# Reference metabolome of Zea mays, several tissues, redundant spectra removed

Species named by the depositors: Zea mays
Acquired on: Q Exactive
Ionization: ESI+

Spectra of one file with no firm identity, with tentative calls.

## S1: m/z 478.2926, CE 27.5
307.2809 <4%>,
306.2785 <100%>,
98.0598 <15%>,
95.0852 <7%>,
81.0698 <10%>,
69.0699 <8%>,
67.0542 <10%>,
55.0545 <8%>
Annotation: [M+H]+ of C23H44NO7P; a weak lead is GP-NAE 18:2, CCCCCC=CCC=CCCCCCCCC(=O)NCCOP(=O)(O)OCC(O)CO or something close to it. (p = 0.65).
Ranked candidates for C23H44NO7P [M+H]+: GP-NAE 18:2, CCCCCC=CCC=CCCCCCCCC(=O)NCCOP(=O)(O)OCC(O)CO 0.65; other 0.35
Peak assignments: m/z 306.2785 C20H36NO+; m/z 98.0598 C5H8NO+; m/z 95.0852 C7H11+; m/z 81.0698 C6H9+; m/z 69.0699 C5H9+; m/z 67.0542 C5H7+; m/z 55.0545 C4H7+

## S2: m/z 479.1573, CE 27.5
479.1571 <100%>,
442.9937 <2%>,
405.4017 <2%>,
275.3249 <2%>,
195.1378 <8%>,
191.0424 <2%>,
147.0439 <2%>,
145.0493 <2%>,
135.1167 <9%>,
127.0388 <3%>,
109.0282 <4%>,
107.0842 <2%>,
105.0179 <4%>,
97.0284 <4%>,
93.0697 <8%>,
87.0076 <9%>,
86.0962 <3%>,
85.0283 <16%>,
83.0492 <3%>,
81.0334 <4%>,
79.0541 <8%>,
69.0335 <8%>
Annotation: Formula candidates: C22H28N2O8P+ 0.15; C27H24N2NaO5+ 0.10. Small ions: 145.0493 C6H9O4+, 135.1167 C10H15+, 127.0388 C6H7O3+, 109.0282 C6H5O2+, 105.0179 C3H5O4+, 97.0284 C5H5O2+, 93.0697 C7H9+, 87.0076 C3H3O3+, 86.0962 C5H12N+, 85.0283 C4H5O2+, 83.0492 C5H7O+, 81.0334 C5H5O+, 79.0541 C6H7+, 69.0335 C4H5O+.

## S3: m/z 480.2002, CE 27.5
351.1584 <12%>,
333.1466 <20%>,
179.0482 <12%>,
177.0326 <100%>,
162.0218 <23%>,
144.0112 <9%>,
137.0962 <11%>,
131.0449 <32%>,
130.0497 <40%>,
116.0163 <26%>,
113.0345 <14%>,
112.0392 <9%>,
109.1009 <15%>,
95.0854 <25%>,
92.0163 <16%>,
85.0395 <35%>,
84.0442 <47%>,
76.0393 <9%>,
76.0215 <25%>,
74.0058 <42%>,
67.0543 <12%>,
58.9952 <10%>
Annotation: Formula candidates: C19H34N3O9S+ 0.25. Mass differences fit C5H7NO3 to 351.1584. Small ions: 137.0962 C9H13O+, 130.0497 C5H8NO3+, 113.0345 C4H5N2O2+, 112.0392 C5H6NO2+, 109.1009 C8H13+, 95.0854 C7H11+, 85.0395 C3H5N2O+, 84.0442 C4H6NO+, 76.0393 C2H6NO2+, 67.0543 C5H7+.

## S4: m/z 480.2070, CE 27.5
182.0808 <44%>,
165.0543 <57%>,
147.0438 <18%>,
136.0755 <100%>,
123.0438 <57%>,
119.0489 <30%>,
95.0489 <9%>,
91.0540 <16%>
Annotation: Small ions: 136.0755 C8H10NO+, 123.0438 C7H7O2+, 95.0489 C6H7O+, 91.0540 C7H7+.

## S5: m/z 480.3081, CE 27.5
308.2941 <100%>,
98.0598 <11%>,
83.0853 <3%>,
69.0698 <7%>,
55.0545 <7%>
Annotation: [M+H]+ of C23H46NO7P; a weak lead is GP-NAE 18:1, CCCCCCCCC=CCCCCCCCC(=O)NCCOP(=O)(O)OCC(O)CO or something close to it. (p = 0.60).
Ranked candidates for C23H46NO7P [M+H]+: GP-NAE 18:1, CCCCCCCCC=CCCCCCCCC(=O)NCCOP(=O)(O)OCC(O)CO 0.60; CCCCCCCCC=CCCCCCCCC(=O)C(CN)OP(=O)(O)OCC(O)CO 0.04; other 0.36
Peak assignments: m/z 308.2941 C20H38NO+; m/z 98.0598 C5H8NO+; m/z 69.0698 C5H9+; m/z 55.0545 C4H7+

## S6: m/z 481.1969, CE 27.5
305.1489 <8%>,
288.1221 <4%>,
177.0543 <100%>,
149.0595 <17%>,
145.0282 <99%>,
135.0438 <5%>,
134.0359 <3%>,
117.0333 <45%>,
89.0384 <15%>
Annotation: Formula candidates: C26H29N2O7+ 0.87. If right, neutral C26H28N2O7, [M+H]+. Under C26H29N2O7+: assigned ions: 305.1489 C16H21N2O4+, 177.0543 C10H9O3+, 149.0595 C9H9O2+, 145.0282 C9H5O2+, 135.0438 C8H7O2+, 117.0333 C8H5O+, 89.0384 C7H5+.

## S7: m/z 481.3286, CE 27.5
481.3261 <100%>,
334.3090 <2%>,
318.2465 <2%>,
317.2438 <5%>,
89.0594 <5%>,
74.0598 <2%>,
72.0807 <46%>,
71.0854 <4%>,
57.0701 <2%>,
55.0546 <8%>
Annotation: Formula candidates: C26H45N2O6+ 0.11. Small ions: 89.0594 C4H9O2+, 72.0807 C4H10N+, 71.0854 C5H11+, 55.0546 C4H7+.

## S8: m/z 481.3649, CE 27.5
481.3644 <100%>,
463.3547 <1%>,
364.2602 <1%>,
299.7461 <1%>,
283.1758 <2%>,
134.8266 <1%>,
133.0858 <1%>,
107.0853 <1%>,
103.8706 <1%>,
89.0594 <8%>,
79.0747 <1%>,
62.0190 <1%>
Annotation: Formula candidates: C25H54O6P+ 0.80. If right, neutral C25H53O6P, [M+H]+. Under C25H54O6P+: fragments: 463.3547 C25H52O5P+, 107.0853 C8H11+. Mass differences fit H2O to 463.3547.

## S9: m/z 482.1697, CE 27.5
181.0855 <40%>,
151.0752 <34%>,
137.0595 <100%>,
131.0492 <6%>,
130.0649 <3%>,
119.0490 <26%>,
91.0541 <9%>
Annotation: Small ions: 151.0752 C9H11O2+, 91.0541 C7H7+.

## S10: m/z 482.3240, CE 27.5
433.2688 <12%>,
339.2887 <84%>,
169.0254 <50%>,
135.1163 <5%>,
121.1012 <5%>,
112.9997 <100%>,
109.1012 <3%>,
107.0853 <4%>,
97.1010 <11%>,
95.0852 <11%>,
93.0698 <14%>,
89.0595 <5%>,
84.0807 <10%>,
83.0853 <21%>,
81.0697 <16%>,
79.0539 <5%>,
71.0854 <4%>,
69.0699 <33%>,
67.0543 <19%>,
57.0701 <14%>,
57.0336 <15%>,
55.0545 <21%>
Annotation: Formula candidates: C23H49NO7P+ 0.75. If right, neutral C23H48NO7P, [M+H]+. Under C23H49NO7P+: assigned ions: 339.2887 C21H39O3+, 169.0254 C4H10O5P+, 135.1163 C10H15+, 121.1012 C9H13+, 112.9997 CH6O4P+, 107.0853 C8H11+, 97.1010 C7H13+, 95.0852 C7H11+, 93.0698 C7H9+, 89.0595 C4H9O2+, 84.0807 C5H10N+, 83.0853 C6H11+, 81.0697 C6H9+, 79.0539 C6H7+, 69.0699 C5H9+, 67.0543 C5H7+, 57.0701 C4H9+, 57.0336 C3H5O+, 55.0545 C4H7+.

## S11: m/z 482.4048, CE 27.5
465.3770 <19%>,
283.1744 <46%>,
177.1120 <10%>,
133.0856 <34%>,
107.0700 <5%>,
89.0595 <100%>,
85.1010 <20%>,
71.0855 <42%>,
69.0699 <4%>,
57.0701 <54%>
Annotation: Likely formula C25H52O7 ([M+NH4]+, ion C25H56NO7+). Likely class: Organooxygen compounds. (p = 0.85).
Ranked candidates for C25H52O7 [M+NH4]+: CCCCCCCCCCCCCOCCOCCOCCOCCOCCOCCO 0.28; CCCCCCCCCCCC(C)OCCOCCOCCOCCOCCOCCO (in silico) 0.06; other 0.66
Peak assignments: m/z 465.3770 C25H53O7+ (loss of NH3); m/z 283.1744 C12H27O7+; m/z 107.0700 C4H11O3+; m/z 85.1010 C6H13+; m/z 71.0855 C5H11+; m/z 57.0701 C4H9+

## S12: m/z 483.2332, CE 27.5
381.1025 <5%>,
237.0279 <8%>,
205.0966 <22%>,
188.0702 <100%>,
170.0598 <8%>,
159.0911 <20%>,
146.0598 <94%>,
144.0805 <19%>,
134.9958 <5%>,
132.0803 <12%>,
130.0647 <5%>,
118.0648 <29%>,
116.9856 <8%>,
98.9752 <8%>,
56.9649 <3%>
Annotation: Small ions: 159.0911 C10H11N2+, 144.0805 C10H10N+, 132.0803 C9H10N+, 130.0647 C9H8N+, 118.0648 C8H8N+.

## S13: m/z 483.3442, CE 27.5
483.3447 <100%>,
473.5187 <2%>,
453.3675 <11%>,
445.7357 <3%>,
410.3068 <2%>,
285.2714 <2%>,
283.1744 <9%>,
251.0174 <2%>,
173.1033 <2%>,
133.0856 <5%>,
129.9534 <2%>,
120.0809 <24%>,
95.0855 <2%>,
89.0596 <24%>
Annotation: Small ions: 173.1033 C6H13N4O2+, 133.0856 C6H13O3+, 120.0809 C8H10N+, 95.0855 C7H11+, 89.0596 C4H9O2+.

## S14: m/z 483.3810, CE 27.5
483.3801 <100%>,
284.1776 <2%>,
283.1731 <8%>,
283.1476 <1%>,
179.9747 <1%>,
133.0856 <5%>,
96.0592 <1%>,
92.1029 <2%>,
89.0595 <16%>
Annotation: Small ions: 133.0856 C6H13O3+, 89.0595 C4H9O2+.

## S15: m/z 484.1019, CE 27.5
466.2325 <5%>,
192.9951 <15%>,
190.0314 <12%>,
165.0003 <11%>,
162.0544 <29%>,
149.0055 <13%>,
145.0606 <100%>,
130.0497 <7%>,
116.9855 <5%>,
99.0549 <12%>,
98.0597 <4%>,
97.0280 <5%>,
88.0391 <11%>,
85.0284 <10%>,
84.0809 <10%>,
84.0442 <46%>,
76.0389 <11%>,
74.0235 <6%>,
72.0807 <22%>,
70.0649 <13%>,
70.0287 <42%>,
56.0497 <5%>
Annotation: Formula candidates: C19H22N3O10S+ 0.18. Small ions: 145.0606 C5H9N2O3+, 130.0497 C5H8NO3+, 99.0549 C4H7N2O+, 88.0391 C3H6NO2+, 85.0284 C4H5O2+, 84.0809 C5H10N+, 84.0442 C4H6NO+, 76.0389 C2H6NO2+, 74.0235 C2H4NO2+, 72.0807 C4H10N+, 70.0649 C4H8N+, 70.0287 C3H4NO+.

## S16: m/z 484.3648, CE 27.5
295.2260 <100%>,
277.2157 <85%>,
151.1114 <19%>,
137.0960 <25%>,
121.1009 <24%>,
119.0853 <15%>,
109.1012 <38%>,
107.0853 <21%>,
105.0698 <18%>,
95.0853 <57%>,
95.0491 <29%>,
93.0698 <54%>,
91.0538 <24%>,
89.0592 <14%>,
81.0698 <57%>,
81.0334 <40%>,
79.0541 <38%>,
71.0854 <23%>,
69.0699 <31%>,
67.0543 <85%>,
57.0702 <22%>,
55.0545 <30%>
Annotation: Best ion formula, uncertain: C27H50NO6+.
Peak assignments: m/z 295.2260 C18H31O3+; m/z 277.2157 C18H29O2+; m/z 151.1114 C10H15O+; m/z 137.0960 C9H13O+; m/z 121.1009 C9H13+; m/z 119.0853 C9H11+; m/z 109.1012 C8H13+; m/z 107.0853 C8H11+; m/z 105.0698 C8H9+; m/z 95.0853 C7H11+; m/z 95.0491 C6H7O+; m/z 93.0698 C7H9+; m/z 91.0538 C7H7+; m/z 81.0698 C6H9+; m/z 81.0334 C5H5O+; m/z 79.0541 C6H7+; m/z 71.0854 C5H11+; m/z 69.0699 C5H9+; m/z 67.0543 C5H7+; m/z 57.0702 C4H9+; m/z 55.0545 C4H7+

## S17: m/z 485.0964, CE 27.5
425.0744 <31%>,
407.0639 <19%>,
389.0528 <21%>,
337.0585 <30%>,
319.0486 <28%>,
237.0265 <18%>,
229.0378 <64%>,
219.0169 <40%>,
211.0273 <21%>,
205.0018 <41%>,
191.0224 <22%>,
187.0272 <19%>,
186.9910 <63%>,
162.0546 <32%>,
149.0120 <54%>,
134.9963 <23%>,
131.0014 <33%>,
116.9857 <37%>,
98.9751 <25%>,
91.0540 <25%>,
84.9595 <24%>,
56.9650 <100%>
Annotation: Likely calcium adduct ion: CaC16H28NO11Cl+. (p = 0.56)

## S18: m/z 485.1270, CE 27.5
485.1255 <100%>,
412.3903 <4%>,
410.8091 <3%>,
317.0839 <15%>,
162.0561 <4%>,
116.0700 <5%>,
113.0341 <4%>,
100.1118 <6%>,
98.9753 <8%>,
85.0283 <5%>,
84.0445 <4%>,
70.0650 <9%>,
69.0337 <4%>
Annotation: Small ions: 116.0700 C5H10NO2+, 113.0341 C4H5N2O2+, 100.1118 C6H14N+, 85.0283 C4H5O2+, 84.0445 C4H6NO+, 70.0650 C4H8N+, 69.0337 C4H5O+.

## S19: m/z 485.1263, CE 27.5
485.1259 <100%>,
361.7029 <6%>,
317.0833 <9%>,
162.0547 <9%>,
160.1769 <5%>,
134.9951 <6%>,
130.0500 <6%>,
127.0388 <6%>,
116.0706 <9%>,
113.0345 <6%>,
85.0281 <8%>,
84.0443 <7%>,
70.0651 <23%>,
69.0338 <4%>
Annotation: Formula candidates: C28H22ClN2O4+ 0.09. Small ions: 130.0500 C5H8NO3+, 127.0388 C6H7O3+, 116.0706 C5H10NO2+, 113.0345 C4H5N2O2+, 85.0281 C4H5O2+, 84.0443 C4H6NO+, 70.0651 C4H8N+, 69.0338 C4H5O+.

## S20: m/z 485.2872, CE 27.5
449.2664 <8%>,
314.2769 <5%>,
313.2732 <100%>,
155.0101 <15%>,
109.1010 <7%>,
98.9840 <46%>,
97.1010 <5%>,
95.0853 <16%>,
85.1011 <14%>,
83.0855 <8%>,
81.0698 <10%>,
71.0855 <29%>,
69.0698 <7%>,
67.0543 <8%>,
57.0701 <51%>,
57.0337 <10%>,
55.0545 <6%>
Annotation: Tentatively the lipid LPG 16:0 (C22H45O9P, [M+H]+). (p = 0.67).
Peak assignments: m/z 449.2664 C22H42O7P+ (loss of 2 H2O); m/z 313.2732 C19H37O3+; m/z 155.0101 C3H8O5P+; m/z 109.1010 C8H13+; m/z 98.9840 H4O4P+; m/z 97.1010 C7H13+; m/z 95.0853 C7H11+; m/z 85.1011 C6H13+; m/z 83.0855 C6H11+; m/z 81.0698 C6H9+; m/z 71.0855 C5H11+; m/z 69.0698 C5H9+; m/z 67.0543 C5H7+; m/z 57.0701 C4H9+; m/z 57.0337 C3H5O+; m/z 55.0545 C4H7+

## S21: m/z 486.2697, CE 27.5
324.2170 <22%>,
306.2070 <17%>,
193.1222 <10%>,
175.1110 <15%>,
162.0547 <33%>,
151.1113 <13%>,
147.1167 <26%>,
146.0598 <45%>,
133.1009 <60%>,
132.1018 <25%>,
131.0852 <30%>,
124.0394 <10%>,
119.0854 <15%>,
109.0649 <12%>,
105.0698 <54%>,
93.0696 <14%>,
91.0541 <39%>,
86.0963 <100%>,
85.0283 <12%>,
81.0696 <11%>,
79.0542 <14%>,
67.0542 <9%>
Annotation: Likely formula C24H39NO9 ([M+H]+, ion C24H40NO9+). (p = 0.75).
Ranked candidates: CCC=CCC1C(=O)CCC1CC(=O)NC(C(=O)OC1OC(CO)C(O)C(O)C1O)C(C)CC as [M+H]+ (in silico) 0.05; CCC(C)C(NC(=O)CC1CCC(O)C1CC=CCCOC1OC(CO)C(O)C(O)C1O)C(=O)O as [M+H-H2O]+ 0.05; other 0.90
Peak assignments: m/z 324.2170 C18H30NO4+; m/z 306.2070 C18H28NO3+; m/z 193.1222 C12H17O2+; m/z 175.1110 C12H15O+; m/z 162.0547 C9H8NO2+; m/z 151.1113 C10H15O+; m/z 147.1167 C11H15+; m/z 146.0598 C9H8NO+; m/z 133.1009 C10H13+; m/z 132.1018 C6H14NO2+; m/z 131.0852 C10H11+; m/z 124.0394 C6H6NO2+; m/z 119.0854 C9H11+; m/z 109.0649 C7H9O+; m/z 105.0698 C8H9+; m/z 93.0696 C7H9+; m/z 91.0541 C7H7+; m/z 86.0963 C5H12N+; m/z 85.0283 C4H5O2+; m/z 81.0696 C6H9+; m/z 79.0542 C6H7+; m/z 67.0542 C5H7+

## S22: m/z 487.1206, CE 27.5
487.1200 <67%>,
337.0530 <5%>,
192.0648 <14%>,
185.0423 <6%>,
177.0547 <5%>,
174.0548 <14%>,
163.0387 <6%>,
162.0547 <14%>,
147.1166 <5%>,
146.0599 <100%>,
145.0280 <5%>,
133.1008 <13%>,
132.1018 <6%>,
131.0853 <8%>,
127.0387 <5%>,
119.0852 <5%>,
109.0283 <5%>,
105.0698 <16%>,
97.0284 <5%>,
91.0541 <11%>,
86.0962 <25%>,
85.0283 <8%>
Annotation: Small ions: 133.1008 C10H13+, 132.1018 C6H14NO2+, 131.0853 C10H11+, 109.0283 C6H5O2+, 105.0698 C8H9+, 97.0284 C5H5O2+, 91.0541 C7H7+, 86.0962 C5H12N+, 85.0283 C4H5O2+.
